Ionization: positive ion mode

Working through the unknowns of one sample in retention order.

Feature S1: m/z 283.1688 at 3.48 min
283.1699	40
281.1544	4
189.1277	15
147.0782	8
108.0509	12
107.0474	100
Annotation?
The ion is C19H23O2+. A better scan would help confirm this. Much of the strong signal is not assigned to this ion.

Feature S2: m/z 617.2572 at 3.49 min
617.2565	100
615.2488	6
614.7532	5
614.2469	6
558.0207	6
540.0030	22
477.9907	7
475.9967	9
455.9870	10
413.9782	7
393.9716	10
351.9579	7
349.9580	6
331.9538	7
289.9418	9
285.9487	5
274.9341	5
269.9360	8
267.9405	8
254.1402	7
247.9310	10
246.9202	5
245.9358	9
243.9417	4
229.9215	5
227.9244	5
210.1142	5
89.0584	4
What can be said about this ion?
Tentative composition C30H42NaO12+. A better scan would help confirm this.

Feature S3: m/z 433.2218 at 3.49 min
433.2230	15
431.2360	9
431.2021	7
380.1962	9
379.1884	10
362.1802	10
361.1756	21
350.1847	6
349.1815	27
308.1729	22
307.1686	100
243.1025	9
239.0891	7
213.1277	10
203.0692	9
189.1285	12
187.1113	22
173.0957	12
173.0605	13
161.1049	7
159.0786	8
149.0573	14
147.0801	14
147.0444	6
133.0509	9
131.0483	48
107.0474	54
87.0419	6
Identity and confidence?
C24H33O7+; most likely C24H32O7 as [M+H]+. No structure assigned. A better scan would help confirm this.

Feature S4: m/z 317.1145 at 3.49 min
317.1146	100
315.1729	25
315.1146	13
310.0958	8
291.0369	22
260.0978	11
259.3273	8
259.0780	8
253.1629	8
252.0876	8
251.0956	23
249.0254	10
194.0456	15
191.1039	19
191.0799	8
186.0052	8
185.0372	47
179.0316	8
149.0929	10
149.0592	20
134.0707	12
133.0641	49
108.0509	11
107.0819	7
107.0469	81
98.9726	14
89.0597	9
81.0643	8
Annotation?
Tentative composition C19H18NaO3+. Another ion of the same compound would help confirm this.

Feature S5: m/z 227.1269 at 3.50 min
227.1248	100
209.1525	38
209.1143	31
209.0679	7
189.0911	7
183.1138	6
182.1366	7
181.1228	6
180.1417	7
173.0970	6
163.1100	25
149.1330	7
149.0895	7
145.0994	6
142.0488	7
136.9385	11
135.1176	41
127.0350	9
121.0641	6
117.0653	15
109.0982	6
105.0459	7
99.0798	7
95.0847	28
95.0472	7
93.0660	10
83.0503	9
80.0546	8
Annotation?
Precursor loses CH2O2 + H2O to 163.1100, C5H8O4 to 95.0847. By mass alone: 95.0847 C7H11+.

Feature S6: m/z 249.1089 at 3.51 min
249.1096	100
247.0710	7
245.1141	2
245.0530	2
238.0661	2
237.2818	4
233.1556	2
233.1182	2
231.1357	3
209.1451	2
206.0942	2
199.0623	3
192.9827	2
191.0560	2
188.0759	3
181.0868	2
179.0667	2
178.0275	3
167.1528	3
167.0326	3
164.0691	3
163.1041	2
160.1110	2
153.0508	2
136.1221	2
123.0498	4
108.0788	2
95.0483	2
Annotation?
Tentative composition C12H18NaO4+. A better scan would help confirm this.

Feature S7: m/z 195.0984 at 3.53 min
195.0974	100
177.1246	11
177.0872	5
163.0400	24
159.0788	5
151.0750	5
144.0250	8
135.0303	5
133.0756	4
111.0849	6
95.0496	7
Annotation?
Precursor loses H2O to 177.0872. Tentative composition C9H16NaO3+. A better scan would help confirm this.

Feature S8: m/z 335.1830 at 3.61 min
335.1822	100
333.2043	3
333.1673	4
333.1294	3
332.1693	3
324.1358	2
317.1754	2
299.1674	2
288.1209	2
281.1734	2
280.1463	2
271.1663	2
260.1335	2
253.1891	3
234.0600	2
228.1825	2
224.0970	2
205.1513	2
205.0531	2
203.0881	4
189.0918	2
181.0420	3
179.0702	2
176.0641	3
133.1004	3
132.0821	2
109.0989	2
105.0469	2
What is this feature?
Precursor loses CH2O2 + H2O to 271.1663. Main product ions: 281.1734 C16H25O4+, 271.1663 C16H24NaO2+, 203.0881 C7H16NaO5+, 179.0702 C10H11O3+, 133.1004 C10H13+. Tentative composition C17H28NaO5+.
